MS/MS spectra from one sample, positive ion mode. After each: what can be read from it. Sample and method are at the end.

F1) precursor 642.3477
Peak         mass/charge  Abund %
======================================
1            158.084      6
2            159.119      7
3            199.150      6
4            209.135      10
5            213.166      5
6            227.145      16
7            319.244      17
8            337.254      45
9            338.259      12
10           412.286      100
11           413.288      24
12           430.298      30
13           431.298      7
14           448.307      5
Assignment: [M+H]+ of C32H51NO12; a weak lead is CC(CCC(=O)NCC(=O)O)C1CCC2C3C(O)CC4CC(OC5OC(C(=O)O)C(O)C(O)C5O)CCC4(C)C3CC(O)C12C or something close to it. Likely class: Steroids and steroid derivatives. Estimated probability 0.52. Elutes at 3.8 min.
Possible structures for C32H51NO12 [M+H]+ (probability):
  CC(CCC(=O)NCC(=O)O)C1CCC2C3C(O)CC4CC(OC5OC(C(=O)O)C(O)C(O)C5O)CCC4(C)C3CC(O)C12C (0.41)
  CC(CCC(=O)NCC(=O)O)C1CCC2C3C(O)CC4CC(O)CCC4(C)C3CC(OC3OC(C(=O)O)C(O)C(O)C3O)C12C (in silico) (0.04)
  CC(CCC(=O)NCC(=O)O)C1CCC2C3CCC4CC(OC5OC(C(=O)O)C(O)C(O)C5O)CC(O)C4(C)C3CC(O)C12C (0.04)
  something else (0.51)
Peak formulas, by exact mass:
  431.298 C30H39O2+
  430.298 C26H40NO4+
  412.286 C26H38NO3+
  337.254 C24H33O+
  319.244 C24H31+
  227.145 C16H19O+
  213.166 C16H21+
  209.135 C16H17+
  199.150 C15H19+
  159.119 C12H15+

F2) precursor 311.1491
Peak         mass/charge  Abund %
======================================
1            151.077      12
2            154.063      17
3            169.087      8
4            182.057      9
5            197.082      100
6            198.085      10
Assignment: C16H23O6+; most likely C16H22O6 as [M+H]+. No structure assigned. Estimated probability 0.76. Elutes at 3.6 min.
Possible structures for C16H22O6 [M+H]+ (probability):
  COC1=C(OC)C(=O)C(CCC(C)CCC(=O)O)=C(C)C1=O (0.23)
  COc1c(O)c(C)c2c(c1OC)OC(C)(CCC(=O)O)CC2 (0.14)
  something else (0.63)
Peak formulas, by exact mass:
  197.082 C10H13O4+ (C6H10O2 lost)
  169.087 C9H13O3+ (C7H10O3 lost)
  154.063 C8H10O3+•
  151.077 C9H11O2+ (C7H12O4 lost)

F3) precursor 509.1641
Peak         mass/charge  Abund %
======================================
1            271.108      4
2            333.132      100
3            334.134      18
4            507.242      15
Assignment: Tentative composition C22H30NaO12+. A better scan would help confirm this. Estimated probability 0.81. Elutes at 3.6 min.
Peak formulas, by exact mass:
  333.132 C16H22NaO6+ (C6H8O6 lost)

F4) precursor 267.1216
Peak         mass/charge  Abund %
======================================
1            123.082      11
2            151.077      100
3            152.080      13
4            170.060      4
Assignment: C12H20NaO5+; most likely C12H20O5 as [M+Na]+. No structure assigned. This ion alone may not settle the call. Estimated probability 0.84. Elutes at 3.8 min.
Peak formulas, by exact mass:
  151.077 C9H11O2+ (C3H9NaO3 lost)
  123.082 C8H11O+ (C4H9NaO4 lost)

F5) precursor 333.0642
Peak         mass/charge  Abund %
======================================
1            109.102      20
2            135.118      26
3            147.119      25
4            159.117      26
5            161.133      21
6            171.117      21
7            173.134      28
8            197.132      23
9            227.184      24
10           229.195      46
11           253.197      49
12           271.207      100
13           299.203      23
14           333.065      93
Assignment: Ion formula C12H14N4NaO4S+; adduct and structure open. This ion alone may not settle the call. Much of the strong signal is not assigned to this ion. Elutes at 3.9 min.

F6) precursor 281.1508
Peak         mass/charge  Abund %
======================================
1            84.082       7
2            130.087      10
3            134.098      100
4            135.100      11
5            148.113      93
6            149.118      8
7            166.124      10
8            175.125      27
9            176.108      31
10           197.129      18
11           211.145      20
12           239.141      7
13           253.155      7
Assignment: C14H21N2O4+; most likely C14H20N2O4 as [M+H]+. No structure assigned. Estimated probability 0.83. Elutes at 3.7 min.
Possible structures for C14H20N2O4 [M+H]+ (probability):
  CC(=O)NC(CCCCn1c(C)ccc1C=O)C(=O)O (in silico) (0.17)
  something else (0.83)
Peak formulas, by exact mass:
  253.155 C13H21N2O3+ (CO lost)
  239.141 C12H19N2O3+ (C2H2O lost)
  211.145 C11H19N2O2+ (C3H2O2 lost)
  197.129 C10H17N2O2+ (C4H4O2 lost)
  176.108 C11H14NO+ (C3H7NO3 lost)
  175.125 C11H15N2+ (C3H6O4 lost)
  166.124 C10H16NO+ (C4H5NO3 lost)
  148.113 C10H14N+ (C4H7NO4 lost)
  134.098 C9H12N+ (C5H9NO4 lost)
  130.087 C6H12NO2+ (C8H9NO2 lost)
  84.082 C5H10N+ (C9H11NO4 lost)

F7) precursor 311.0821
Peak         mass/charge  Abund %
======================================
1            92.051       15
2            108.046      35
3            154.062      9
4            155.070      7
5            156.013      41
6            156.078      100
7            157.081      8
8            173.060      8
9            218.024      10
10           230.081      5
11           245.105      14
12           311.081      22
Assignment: Likely Sulfadimethoxine, COc1cc(NS(=O)(=O)c2ccc(N)cc2)nc(OC)n1 (C12H14N4O4S, [M+H]+). Likely class: Benzene and substituted derivatives. Estimated probability 0.79. Elutes at 3.9 min.
Possible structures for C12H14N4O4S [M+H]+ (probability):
  Sulfadimethoxine, COc1cc(NS(=O)(=O)c2ccc(N)cc2)nc(OC)n1 (0.79)
  sulphamoprine, COc1cc(OC)nc(NS(=O)(=O)c2ccc(N)cc2)n1 (0.09)
  Sulfadoxine, COc1ncnc(NS(=O)(=O)c2ccc(N)cc2)c1OC (0.05)
  something else (0.07)
Peak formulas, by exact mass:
  311.081 C12H15N4O4S+ precursor
  245.105 C12H13N4O2+ (H2O2S lost)
  218.024 C6H8N3O4S+ (piece *S(=O)(=O)Nc1cc(OC)nc(OC)n1)
  156.078 C6H10N3O2+ (piece *Nc1cc(OC)nc(OC)n1)
  156.013 C6H6NO2S+ (piece *S(=O)(=O)c1ccc(N)cc1)
  154.062 C6H8N3O2+ (piece *Nc1cc(OC)nc(OC)n1)
  108.046 C6H6NO+
  92.051 C6H6N+ (piece *c1ccc(N)cc1)

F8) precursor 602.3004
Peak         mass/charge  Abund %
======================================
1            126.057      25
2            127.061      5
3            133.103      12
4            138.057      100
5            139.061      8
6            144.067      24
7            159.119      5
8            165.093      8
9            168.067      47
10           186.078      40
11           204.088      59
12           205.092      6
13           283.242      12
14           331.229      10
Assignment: Tentative composition C29H48NO10S+. Estimated probability 0.61. Elutes at 3.9 min.
Peak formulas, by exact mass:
  331.229 C21H31O3+
  204.088 C8H14NO5+
  186.078 C8H12NO4+
  168.067 C8H10NO3+
  165.093 C10H13O2+
  159.119 C12H15+
  144.067 C6H10NO3+
  138.057 C7H8NO2+
  133.103 C10H13+
  126.057 C6H8NO2+

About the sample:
Source: Homo sapiens
Acquired on: maXis
Method: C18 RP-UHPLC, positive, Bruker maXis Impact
Clinical group: pregnant
Treatment: before probiotic supplement
Material: urine
Project: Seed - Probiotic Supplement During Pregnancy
